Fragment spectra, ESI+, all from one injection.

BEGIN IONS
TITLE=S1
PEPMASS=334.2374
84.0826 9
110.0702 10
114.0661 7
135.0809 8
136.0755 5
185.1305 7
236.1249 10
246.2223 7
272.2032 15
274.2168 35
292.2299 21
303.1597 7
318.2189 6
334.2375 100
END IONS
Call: Ion formula probably C20H32NO3+. Estimated probability 0.69. Eluted at 251 s.
Peaks: 334.2375 C20H32NO3+ precursor; 292.2299 C18H30NO2+ (C2H2O lost); 274.2168 C18H28NO+ (C2H4O2 lost); 272.2032 C18H26NO+ (C2H6O2 lost); 246.2223 C17H28N+ (C3H4O3 lost); 136.0755 C8H10NO+; 135.0809 C9H11O+; 84.0826 C5H10N+

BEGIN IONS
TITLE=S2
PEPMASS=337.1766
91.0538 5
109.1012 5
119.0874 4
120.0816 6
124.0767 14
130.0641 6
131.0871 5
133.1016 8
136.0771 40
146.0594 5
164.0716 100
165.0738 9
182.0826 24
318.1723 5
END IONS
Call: Ion formula probably C17H25N2O5+. Estimated probability 0.54. Eluted at 208 s.
Peaks: 182.0826 C9H12NO3+; 164.0716 C9H10NO2+; 136.0771 C8H10NO+; 133.1016 C10H13+; 131.0871 C10H11+; 124.0767 C7H10NO+; 120.0816 C8H10N+; 119.0874 C9H11+; 109.1012 C8H13+; 91.0538 C7H7+

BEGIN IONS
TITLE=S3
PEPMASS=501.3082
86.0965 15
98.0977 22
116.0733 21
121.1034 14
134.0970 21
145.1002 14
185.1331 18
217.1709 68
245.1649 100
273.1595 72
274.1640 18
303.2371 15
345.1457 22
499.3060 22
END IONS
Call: Fragments with one fitting formula: 121.1034 C9H13+, 98.0977 C6H12N+, 86.0965 C5H12N+. Eluted at 258 s.

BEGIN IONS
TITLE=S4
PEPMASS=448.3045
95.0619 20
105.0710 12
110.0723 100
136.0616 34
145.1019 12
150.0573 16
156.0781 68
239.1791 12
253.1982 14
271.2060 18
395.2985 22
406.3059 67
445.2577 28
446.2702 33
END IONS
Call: Fragments with one fitting formula: 145.1019 C11H13+, 105.0710 C8H9+, 95.0619 C5H7N2+. Eluted at 256 s.

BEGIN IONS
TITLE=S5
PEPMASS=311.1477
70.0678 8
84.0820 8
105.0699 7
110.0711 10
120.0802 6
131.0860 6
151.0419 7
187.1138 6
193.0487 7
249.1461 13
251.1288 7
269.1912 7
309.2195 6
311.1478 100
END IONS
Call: Precursor loses C2H4O2 to 251.1288, C6H12O6 to 131.0860. Fragments with one fitting formula: 84.0820 C5H10N+. Eluted at 209 s.

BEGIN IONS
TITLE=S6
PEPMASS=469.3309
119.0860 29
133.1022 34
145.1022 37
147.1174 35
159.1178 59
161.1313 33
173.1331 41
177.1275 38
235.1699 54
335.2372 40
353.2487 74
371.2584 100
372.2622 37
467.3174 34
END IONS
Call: Ion formula probably C30H45O4+. Estimated probability 0.89. Eluted at 289 s.
Peaks: 371.2584 C24H35O3+ (C6H10O lost); 353.2487 C24H33O2+; 335.2372 C24H31O+; 235.1699 C15H23O2+; 177.1275 C12H17O+; 173.1331 C13H17+; 159.1178 C12H15+; 147.1174 C11H15+; 145.1022 C11H13+; 133.1022 C10H13+; 119.0860 C9H11+

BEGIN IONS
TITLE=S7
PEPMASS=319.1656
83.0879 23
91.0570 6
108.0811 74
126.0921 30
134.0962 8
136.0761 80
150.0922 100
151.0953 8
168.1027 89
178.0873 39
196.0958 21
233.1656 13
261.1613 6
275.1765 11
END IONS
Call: Ion formula probably C17H23N2O4+. Estimated probability 0.72. Eluted at 234 s.
Peaks: 275.1765 C16H23N2O2+ (CO2 lost); 261.1613 C15H21N2O2+ (C2H2O2 lost); 233.1656 C14H21N2O+ (C3H2O3 lost); 178.0873 C10H12NO2+; 168.1027 C9H14NO2+; 150.0922 C9H12NO+; 136.0761 C8H10NO+; 134.0962 C9H12N+; 126.0921 C7H12NO+; 108.0811 C7H10N+

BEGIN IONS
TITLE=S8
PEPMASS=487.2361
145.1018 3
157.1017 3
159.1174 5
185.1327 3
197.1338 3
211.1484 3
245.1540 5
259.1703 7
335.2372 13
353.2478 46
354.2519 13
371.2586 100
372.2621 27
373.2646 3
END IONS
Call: Ion formula probably C24H39O8S+. This scan alone may not settle the call. Eluted at 266 s.

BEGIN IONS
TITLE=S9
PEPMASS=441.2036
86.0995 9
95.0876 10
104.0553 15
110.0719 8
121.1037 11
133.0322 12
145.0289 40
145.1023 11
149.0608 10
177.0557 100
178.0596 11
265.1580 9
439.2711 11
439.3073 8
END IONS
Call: [M+H]+ of C24H28N2O6; probably Diferuloyl putrescine, COc1cc(C=CC(=O)NCCCCNC(=O)C=Cc2ccc(O)c(OC)c2)ccc1O or a near isomer. Estimated probability 0.76. Eluted at 245 s.
Peaks: 177.0557 C10H9O3+; 149.0608 C9H9O2+; 145.1023 C11H13+; 145.0289 C9H5O2+; 95.0876 C7H11+
Chance of each structure for C24H28N2O6 [M+H]+: Diferuloyl putrescine, COc1cc(C=CC(=O)NCCCCNC(=O)C=Cc2ccc(O)c(OC)c2)ccc1O (0.47); COc1cc(C=CC(=O)N(CCCCN)C(=O)C=Cc2ccc(O)c(OC)c2)ccc1O (0.05); COc1ccc(C=CC(=O)NCCCCNC(=O)C=Cc2ccc(OC)c(O)c2)cc1O (0.04); something else (0.44)

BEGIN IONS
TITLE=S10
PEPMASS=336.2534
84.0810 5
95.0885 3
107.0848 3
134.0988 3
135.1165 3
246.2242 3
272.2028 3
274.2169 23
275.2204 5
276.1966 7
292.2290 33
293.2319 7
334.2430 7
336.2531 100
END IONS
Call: Ion formula probably C20H34NO3+. Estimated probability 0.66. Eluted at 244 s.
Peaks: 336.2531 C20H34NO3+ precursor; 292.2290 C18H30NO2+ (C2H4O lost); 276.1966 C17H26NO2+ (C3H8O lost); 274.2169 C18H28NO+ (C2H6O2 lost); 272.2028 C18H26NO+ (C2H8O2 lost); 246.2242 C17H28N+ (C3H6O3 lost); 135.1165 C10H15+; 107.0848 C8H11+; 84.0810 C5H10N+

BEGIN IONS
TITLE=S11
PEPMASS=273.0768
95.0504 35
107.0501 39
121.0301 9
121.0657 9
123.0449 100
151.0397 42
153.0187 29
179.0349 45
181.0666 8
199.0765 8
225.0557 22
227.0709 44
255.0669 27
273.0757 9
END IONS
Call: Tentatively BIDD:ER0071, O=C1c2c(O)cc(O)cc2OCC1c1ccc(O)cc1 (C15H12O5, [M+H]+). Estimated probability 0.52. Eluted at 249 s.
Peaks: 273.0757 C15H13O5+ precursor; 255.0669 C15H11O4+ (H2O lost); 227.0709 C14H11O3+ (CH2O2 lost); 225.0557 C14H9O3+ (CH4O2 lost); 199.0765 C13H11O2+ (C2H2O3 lost); 181.0666 C13H9O+ (C2H4O4 lost); 179.0349 C9H7O4+ (C6H6O lost); 153.0187 C7H5O4+; 151.0397 C8H7O3+; 123.0449 C7H7O2+; 121.0657 C8H9O+; 121.0301 C7H5O2+; 107.0501 C7H7O+; 95.0504 C6H7O+
Chance of each structure for C15H12O5 [M+H]+: BIDD:ER0071, O=C1c2c(O)cc(O)cc2OCC1c1ccc(O)cc1 (0.52); 6-Hydroxydihydrodaidzein, O=C1c2cc(O)c(O)cc2OCC1c1ccc(O)cc1 (0.18); 8-Hydroxydihydrodaidzein, O=C1c2ccc(O)c(O)c2OCC1c1ccc(O)cc1 (0.05); 7,8-dihydroxy-3-(4-hydroxyphenyl)-3,4-dihydrochromen-2-one, O=C1Oc2c(ccc(O)c2O)CC1c1ccc(O)cc1 (0.04); something else (0.21)

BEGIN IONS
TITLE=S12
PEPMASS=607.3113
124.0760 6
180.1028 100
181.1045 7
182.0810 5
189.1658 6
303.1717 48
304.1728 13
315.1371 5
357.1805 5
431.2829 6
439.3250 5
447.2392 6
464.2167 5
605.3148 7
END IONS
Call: Likely formula C33H42N4O7 ([M+H]+, ion C33H43N4O7+). Estimated probability 0.84. Eluted at 262 s.
Peaks: 464.2167 C26H30N3O5+; 431.2829 C27H35N4O+; 303.1717 C17H23N2O3+; 189.1658 C14H21+; 180.1028 C10H14NO2+; 124.0760 C7H10NO+

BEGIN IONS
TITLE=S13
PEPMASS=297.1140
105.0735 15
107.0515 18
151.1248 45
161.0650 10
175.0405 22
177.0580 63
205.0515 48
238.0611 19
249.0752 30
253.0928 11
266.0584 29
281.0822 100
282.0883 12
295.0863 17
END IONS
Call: Fragments with one fitting formula: 151.1248 C9H15N2+. Eluted at 204 s.

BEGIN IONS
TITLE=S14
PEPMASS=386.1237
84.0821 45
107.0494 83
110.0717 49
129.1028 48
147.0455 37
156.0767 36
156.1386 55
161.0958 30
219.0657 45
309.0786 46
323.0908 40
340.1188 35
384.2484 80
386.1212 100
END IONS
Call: Ion formula probably C20H20NO7+. Estimated probability 0.54. Eluted at 200 s.
Peaks: 386.1212 C20H20NO7+ precursor; 340.1188 C19H18NO5+ (CH2O2 lost); 323.0908 C19H15O5+ (CH5NO2 lost); 309.0786 C18H13O5+ (C2H7NO2 lost); 219.0657 C12H11O4+; 161.0958 C11H13O+; 147.0455 C9H7O2+; 107.0494 C7H7O+; 84.0821 C5H10N+

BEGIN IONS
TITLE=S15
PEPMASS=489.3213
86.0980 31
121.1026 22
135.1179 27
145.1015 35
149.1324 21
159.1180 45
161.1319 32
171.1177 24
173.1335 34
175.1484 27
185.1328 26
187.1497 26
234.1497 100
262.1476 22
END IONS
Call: Fragments with one fitting formula: 159.1180 C12H15+, 135.1179 C10H15+, 121.1026 C9H13+, 86.0980 C5H12N+. Eluted at 284 s.

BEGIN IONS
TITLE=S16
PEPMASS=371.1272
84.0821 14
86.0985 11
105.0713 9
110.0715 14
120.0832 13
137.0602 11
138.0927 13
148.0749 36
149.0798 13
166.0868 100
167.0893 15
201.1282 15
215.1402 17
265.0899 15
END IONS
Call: Fragments with one fitting formula: 105.0713 C8H9+, 84.0821 C5H10N+. Eluted at 198 s.

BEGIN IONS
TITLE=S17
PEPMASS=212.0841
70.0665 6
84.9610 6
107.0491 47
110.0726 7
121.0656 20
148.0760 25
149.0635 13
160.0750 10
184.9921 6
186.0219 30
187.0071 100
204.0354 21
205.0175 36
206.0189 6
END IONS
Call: Fragments with one fitting formula: 70.0665 C4H8N+. Eluted at 227 s.

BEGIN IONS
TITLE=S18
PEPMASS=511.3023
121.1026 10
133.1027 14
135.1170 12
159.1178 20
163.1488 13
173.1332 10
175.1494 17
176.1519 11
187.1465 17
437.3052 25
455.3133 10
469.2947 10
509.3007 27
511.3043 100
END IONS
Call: Precursor loses C2H2O to 469.2947, C2H2O3 to 437.3052. Fragments with one fitting formula: 159.1178 C12H15+, 133.1027 C10H13+, 121.1026 C9H13+. Eluted at 312 s.

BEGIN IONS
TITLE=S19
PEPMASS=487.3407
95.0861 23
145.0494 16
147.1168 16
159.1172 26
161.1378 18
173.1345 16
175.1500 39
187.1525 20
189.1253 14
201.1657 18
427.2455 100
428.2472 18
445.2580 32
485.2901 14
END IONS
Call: Ion formula probably C30H47O5+. Estimated probability 0.80. Eluted at 302 s.
Peaks: 201.1657 C15H21+; 175.1500 C13H19+; 173.1345 C13H17+; 159.1172 C12H15+; 147.1168 C11H15+; 145.0494 C6H9O4+; 95.0861 C7H11+

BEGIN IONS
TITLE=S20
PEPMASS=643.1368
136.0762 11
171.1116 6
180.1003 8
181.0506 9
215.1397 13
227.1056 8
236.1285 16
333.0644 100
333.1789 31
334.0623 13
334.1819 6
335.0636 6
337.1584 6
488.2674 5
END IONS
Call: Ion formula probably C24H28N8NaO8S2+. This scan alone may not settle the call. Estimated probability 0.78. Eluted at 229 s.
Peaks: 136.0762 C8H10NO+

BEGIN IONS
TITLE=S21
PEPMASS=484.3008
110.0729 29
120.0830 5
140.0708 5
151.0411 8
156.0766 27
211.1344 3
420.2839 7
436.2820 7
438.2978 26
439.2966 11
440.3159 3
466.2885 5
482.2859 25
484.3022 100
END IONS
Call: Ion formula probably C24H42N3O7+. Estimated probability 0.66. Eluted at 222 s.
Peaks: 484.3022 C24H42N3O7+ precursor; 440.3159 C23H42N3O5+ (CO2 lost); 438.2978 C23H40N3O5+ (CH2O2 lost); 436.2820 C23H38N3O5+ (CH4O2 lost); 211.1344 C12H19O3+; 156.0766 C6H10N3O2+; 151.0411 C8H7O3+; 140.0708 C7H10NO2+; 110.0729 C5H8N3+

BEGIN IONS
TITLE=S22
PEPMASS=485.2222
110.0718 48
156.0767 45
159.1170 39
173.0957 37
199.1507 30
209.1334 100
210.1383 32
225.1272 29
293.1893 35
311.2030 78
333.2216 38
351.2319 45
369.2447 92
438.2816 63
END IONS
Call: Unassigned. Eluted at 256 s.

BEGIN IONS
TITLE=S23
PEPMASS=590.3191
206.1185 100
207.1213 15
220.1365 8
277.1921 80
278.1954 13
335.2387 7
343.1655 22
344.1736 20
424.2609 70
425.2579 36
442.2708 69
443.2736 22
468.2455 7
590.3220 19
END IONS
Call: Ion formula probably C34H44N3O6+. Estimated probability 0.57. Eluted at 253 s.
Peaks: 590.3220 C34H44N3O6+ precursor; 442.2708 C25H36N3O4+; 424.2609 C25H34N3O3+; 343.1655 C19H23N2O4+; 335.2387 C24H31O+; 277.1921 C16H25N2O2+; 220.1365 C13H18NO2+; 206.1185 C12H16NO2+
Chance of each structure for C34H43N3O6 [M+H]+: O=C(CCc1ccc(O)cc1)NCCCCN(CCCNC(=O)CCc1ccc(O)cc1)C(=O)CCc1ccc(O)cc1 (in silico) (0.14); something else (0.86)

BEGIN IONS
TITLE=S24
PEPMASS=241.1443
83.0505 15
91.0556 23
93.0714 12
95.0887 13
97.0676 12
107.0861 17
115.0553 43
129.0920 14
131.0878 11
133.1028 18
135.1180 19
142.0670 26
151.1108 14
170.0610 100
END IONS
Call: Ion formula probably C13H21O4+. The call may need more than this one scan. Eluted at 201 s.

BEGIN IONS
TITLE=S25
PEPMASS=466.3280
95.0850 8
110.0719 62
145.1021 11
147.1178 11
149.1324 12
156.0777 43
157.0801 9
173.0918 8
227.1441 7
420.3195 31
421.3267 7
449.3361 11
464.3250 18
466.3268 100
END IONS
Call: Likely formula C25H43N3O5 ([M+H]+, ion C25H44N3O5+). This scan alone may not settle the call. Estimated probability 0.90. Eluted at 282 s.
Peaks: 466.3268 C25H44N3O5+ precursor; 227.1441 C16H19O+; 173.0918 C7H13N2O3+; 156.0777 C6H10N3O2+; 149.1324 C11H17+; 147.1178 C11H15+; 145.1021 C11H13+; 110.0719 C5H8N3+; 95.0850 C7H11+
Chance of each structure for C25H43N3O5 [M+H]+: O=C(O)CCCCCCCCCCCCCCCCCC(=O)NC(Cc1cnc[nH]1)C(=O)O (in silico) (0.18); something else (0.82)

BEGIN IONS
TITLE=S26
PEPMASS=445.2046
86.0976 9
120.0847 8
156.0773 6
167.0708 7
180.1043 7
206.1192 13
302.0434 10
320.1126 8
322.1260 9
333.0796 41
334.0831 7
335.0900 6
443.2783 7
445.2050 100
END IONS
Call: Fragments with one fitting formula: 86.0976 C5H12N+. Eluted at 224 s.

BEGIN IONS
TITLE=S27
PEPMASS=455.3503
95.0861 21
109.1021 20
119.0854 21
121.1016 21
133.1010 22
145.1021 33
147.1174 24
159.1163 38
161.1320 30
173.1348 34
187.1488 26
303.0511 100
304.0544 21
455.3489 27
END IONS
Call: Ion formula probably C30H47O3+. Eluted at 275 s.

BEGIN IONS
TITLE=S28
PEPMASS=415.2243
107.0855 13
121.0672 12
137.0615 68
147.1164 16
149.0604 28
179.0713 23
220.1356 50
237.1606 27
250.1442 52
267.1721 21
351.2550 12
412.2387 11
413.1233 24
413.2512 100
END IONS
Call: Likely formula C23H30N2O5 ([M+H]+, ion C23H31N2O5+). This scan alone may not settle the call. Estimated probability 0.92. Eluted at 224 s.
Peaks: 267.1721 C14H23N2O3+; 250.1442 C14H20NO3+; 237.1606 C13H21N2O2+; 220.1356 C13H18NO2+; 179.0713 C10H11O3+; 149.0604 C9H9O2+; 147.1164 C11H15+; 137.0615 C8H9O2+; 107.0855 C8H11+
Chance of each structure for C23H30N2O5 [M+H]+: COc1cc(CCC(=O)NCCCCNC(=O)CCc2ccc(O)cc2)ccc1O (in silico) (0.17); something else (0.83)

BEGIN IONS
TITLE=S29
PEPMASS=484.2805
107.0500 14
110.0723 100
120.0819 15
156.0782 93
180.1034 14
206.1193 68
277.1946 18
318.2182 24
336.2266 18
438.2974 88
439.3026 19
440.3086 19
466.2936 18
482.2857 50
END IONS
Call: Tentatively CC(=O)NCCCCN(CCCNC(=O)CCc1ccc(O)cc1)C(=O)CCc1ccc(O)cc1 (C27H37N3O5, [M+H]+). This scan alone may not settle the call. Estimated probability 0.60. Eluted at 221 s.
Peaks: 318.2182 C18H28N3O2+; 206.1193 C12H16NO2+; 180.1034 C10H14NO2+; 156.0782 C6H10N3O2+; 120.0819 C8H10N+; 110.0723 C5H8N3+; 107.0500 C7H7O+
Chance of each structure for C27H37N3O5 [M+H]+: CC(=O)NCCCCN(CCCNC(=O)CCc1ccc(O)cc1)C(=O)CCc1ccc(O)cc1 (0.60); something else (0.40)

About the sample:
Organism: Mus musculus
Acquired on: maXis
Extract: 50% methanol
Time: day 15
Health: healthy
Material: feces
Sex: female
Method: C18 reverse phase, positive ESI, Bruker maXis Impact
Treatment: Salmonella infection
Study: SEED - Mouse Fecal Samples
